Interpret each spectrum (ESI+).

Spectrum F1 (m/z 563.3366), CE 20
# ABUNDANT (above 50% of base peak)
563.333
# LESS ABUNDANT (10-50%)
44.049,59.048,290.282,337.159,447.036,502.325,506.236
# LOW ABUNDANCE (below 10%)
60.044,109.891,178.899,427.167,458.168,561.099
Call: Low-mass fragments fit 60.044 C2H6NO+, 59.048 C3H7O+, 44.049 C2H6N+. Retention time: 12.4 min.

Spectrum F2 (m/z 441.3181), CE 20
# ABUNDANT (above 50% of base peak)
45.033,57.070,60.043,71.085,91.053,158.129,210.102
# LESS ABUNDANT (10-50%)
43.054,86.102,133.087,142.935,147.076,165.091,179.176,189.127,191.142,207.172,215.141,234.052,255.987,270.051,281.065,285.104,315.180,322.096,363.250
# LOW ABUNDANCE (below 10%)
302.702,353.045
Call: Tentative formulas, best first: C26H41N4O2+ (score 0.13, explains 59%). Low-mass fragments fit 71.085 C5H11+, 57.070 C4H9+, 45.033 C2H5O+, 43.054 C3H7+. Retention time: 12.4 min.

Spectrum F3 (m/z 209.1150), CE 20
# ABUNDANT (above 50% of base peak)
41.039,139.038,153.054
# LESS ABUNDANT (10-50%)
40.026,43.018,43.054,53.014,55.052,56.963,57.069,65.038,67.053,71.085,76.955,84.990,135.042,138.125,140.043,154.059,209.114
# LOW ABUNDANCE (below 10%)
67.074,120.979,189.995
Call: Ion C12H17O3+, likely [M+H]+ of C12H16O3; structure open. Estimated probability 0.70. Retention time: 12.4 min.
Assigned peaks: m/z 41.039 C3H5+; m/z 43.018 C2H3O+; m/z 43.054 C3H7+; m/z 57.069 C4H9+; m/z 65.038 C5H5+; m/z 67.053 C5H7+; m/z 71.085 C5H11+; m/z 139.038 C7H7O3+ (C5H10 lost); m/z 153.054 C8H9O3+ (C4H8 lost); m/z 209.114 C12H17O3+ precursor

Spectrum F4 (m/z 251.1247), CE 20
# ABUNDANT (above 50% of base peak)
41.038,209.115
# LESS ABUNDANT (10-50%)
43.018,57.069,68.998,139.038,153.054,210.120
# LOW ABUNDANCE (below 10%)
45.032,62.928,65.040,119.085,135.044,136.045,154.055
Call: Ion C14H19O4+, likely [M+H]+ of C14H18O4; structure open. This scan alone may not settle the call. Estimated probability 0.71. Retention time: 12.4 min.
Assigned peaks: m/z 41.038 C3H5+; m/z 43.018 C2H3O+; m/z 45.032 C2H5O+; m/z 57.069 C4H9+; m/z 68.998 C3HO2+; m/z 119.085 C9H11+; m/z 139.038 C7H7O3+; m/z 153.054 C8H9O3+ (C6H10O lost); m/z 209.115 C12H17O3+ (C2H2O lost)

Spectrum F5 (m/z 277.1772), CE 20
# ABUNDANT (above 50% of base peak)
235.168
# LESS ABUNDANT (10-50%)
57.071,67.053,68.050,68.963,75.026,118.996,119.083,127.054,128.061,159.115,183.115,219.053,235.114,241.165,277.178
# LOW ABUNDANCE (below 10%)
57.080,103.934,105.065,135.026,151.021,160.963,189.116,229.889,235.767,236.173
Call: Tentative composition C17H25O3+. Estimated probability 0.80. Retention time: 12.4 min.
Assigned peaks: m/z 67.053 C5H7+; m/z 128.061 C10H8+•; m/z 159.115 C12H15+; m/z 183.115 C14H15+ (C3H10O3 lost); m/z 235.168 C15H23O2+ (C2H2O lost); m/z 277.178 C17H25O3+ precursor

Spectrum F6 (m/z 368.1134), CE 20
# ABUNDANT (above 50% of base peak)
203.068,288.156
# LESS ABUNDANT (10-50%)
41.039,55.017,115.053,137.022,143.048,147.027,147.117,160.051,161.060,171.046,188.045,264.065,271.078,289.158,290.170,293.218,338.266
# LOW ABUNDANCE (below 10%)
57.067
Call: Low-mass fragments fit 143.048 C10H7O+, 55.017 C3H3O+, 41.039 C3H5+. Retention time: 12.4 min.

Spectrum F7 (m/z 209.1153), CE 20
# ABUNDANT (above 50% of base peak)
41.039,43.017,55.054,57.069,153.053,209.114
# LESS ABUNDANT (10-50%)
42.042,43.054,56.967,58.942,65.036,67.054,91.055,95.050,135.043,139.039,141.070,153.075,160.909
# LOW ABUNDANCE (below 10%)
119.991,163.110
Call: Ion C12H17O3+, likely [M+H]+ of C12H16O3; structure open. Estimated probability 0.70. Retention time: 12.4 min.
Assigned peaks: m/z 41.039 C3H5+; m/z 43.017 C2H3O+; m/z 43.054 C3H7+; m/z 55.054 C4H7+; m/z 57.069 C4H9+; m/z 67.054 C5H7+; m/z 135.043 C8H7O2+ (C4H10O lost); m/z 141.070 C11H9+ (CH8O3 lost); m/z 153.053 C8H9O3+ (C4H8 lost); m/z 209.114 C12H17O3+ precursor

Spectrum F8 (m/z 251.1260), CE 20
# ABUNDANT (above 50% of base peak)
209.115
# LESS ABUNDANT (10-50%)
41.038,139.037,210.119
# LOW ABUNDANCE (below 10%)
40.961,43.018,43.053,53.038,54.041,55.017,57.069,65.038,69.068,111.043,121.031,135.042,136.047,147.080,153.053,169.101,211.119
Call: Ion C14H19O4+, likely [M+H]+ of C14H18O4; structure open. This scan alone may not settle the call. Estimated probability 0.72. Retention time: 12.4 min.
Assigned peaks: m/z 41.038 C3H5+; m/z 43.018 C2H3O+; m/z 43.053 C3H7+; m/z 53.038 C4H5+; m/z 55.017 C3H3O+; m/z 57.069 C4H9+; m/z 65.038 C5H5+; m/z 111.043 C6H7O2+; m/z 153.053 C8H9O3+ (C6H10O lost); m/z 169.101 C13H13+ (CH6O4 lost); m/z 209.115 C12H17O3+ (C2H2O lost)

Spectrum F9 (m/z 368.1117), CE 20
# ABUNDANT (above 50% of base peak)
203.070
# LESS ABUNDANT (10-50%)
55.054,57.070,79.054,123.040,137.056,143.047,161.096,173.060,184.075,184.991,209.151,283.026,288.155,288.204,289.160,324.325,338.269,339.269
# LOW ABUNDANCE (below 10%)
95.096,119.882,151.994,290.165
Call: Mass differences fit SO3 to 288.155. Low-mass fragments fit 79.054 C6H7+. Retention time: 12.4 min.

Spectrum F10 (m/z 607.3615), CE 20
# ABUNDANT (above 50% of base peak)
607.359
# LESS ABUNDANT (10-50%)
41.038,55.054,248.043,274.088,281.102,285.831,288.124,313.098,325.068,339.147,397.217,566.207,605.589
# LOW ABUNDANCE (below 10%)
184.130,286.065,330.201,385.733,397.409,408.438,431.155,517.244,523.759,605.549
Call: Low-mass fragments fit 55.054 C4H7+, 41.038 C3H5+. Retention time: 12.5 min.

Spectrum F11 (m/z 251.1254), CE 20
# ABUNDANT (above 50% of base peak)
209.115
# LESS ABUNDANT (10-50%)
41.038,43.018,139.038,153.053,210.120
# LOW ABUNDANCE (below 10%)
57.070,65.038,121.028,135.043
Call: Ion C14H19O4+, likely [M+H]+ of C14H18O4; structure open. This scan alone may not settle the call. Estimated probability 0.74. Retention time: 12.5 min.
Assigned peaks: m/z 41.038 C3H5+; m/z 43.018 C2H3O+; m/z 57.070 C4H9+; m/z 65.038 C5H5+; m/z 135.043 C8H7O2+; m/z 139.038 C7H7O3+; m/z 153.053 C8H9O3+ (C6H10O lost); m/z 209.115 C12H17O3+ (C2H2O lost)

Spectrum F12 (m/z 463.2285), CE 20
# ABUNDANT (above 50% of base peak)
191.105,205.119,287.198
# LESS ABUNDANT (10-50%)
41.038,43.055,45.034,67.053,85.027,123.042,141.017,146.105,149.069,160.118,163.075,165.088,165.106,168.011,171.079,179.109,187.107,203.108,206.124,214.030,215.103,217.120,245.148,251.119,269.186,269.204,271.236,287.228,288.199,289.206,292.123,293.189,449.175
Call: Tentative composition C25H35O8+. This scan alone may not settle the call. Some main peaks are unassigned, so the spectrum may be mixed. Retention time: 12.5 min.

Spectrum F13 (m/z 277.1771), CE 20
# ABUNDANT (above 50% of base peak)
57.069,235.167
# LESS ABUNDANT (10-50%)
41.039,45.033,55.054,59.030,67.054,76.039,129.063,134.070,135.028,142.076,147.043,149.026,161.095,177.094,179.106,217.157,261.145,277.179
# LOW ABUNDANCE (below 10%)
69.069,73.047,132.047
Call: Tentative composition C17H25O3+. Estimated probability 0.68. Retention time: 12.5 min.
Assigned peaks: m/z 41.039 C3H5+; m/z 45.033 C2H5O+; m/z 55.054 C4H7+; m/z 57.069 C4H9+; m/z 67.054 C5H7+; m/z 69.069 C5H9+; m/z 142.076 C11H10+•; m/z 147.043 C9H7O2+; m/z 161.095 C11H13O+; m/z 179.106 C11H15O2+ (C6H10O lost); m/z 217.157 C15H21O+ (C2H4O2 lost); m/z 235.167 C15H23O2+ (C2H2O lost); m/z 277.179 C17H25O3+ precursor

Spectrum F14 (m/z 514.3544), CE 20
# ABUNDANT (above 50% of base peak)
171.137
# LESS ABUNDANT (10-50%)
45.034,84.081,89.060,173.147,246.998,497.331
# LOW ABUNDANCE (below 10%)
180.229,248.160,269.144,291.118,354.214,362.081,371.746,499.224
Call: Low-mass fragments fit 171.137 C10H19O2+, 89.060 C4H9O2+. Retention time: 12.5 min.

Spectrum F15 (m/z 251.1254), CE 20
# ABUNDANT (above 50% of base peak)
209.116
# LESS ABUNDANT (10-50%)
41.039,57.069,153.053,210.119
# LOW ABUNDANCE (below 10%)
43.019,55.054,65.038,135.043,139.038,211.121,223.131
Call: Ion C14H19O4+, likely [M+H]+ of C14H18O4; structure open. This scan alone may not settle the call. Estimated probability 0.74. Retention time: 12.5 min.
Assigned peaks: m/z 41.039 C3H5+; m/z 55.054 C4H7+; m/z 57.069 C4H9+; m/z 135.043 C8H7O2+; m/z 139.038 C7H7O3+; m/z 153.053 C8H9O3+ (C6H10O lost); m/z 209.116 C12H17O3+ (C2H2O lost)

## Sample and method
Source: Homo sapiens
Mass spectrometer: Bruker TIMS tof MS
Extract: FASP residue (concentrate)
Material: urine
Sample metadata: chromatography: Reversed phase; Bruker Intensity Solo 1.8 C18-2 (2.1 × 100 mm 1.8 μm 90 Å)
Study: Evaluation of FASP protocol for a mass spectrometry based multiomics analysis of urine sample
